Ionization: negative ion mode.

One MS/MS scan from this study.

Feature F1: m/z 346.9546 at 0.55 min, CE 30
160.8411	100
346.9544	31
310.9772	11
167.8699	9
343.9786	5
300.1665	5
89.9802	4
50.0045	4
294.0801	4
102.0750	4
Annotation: Reads as inorganic or metal-containing ion.
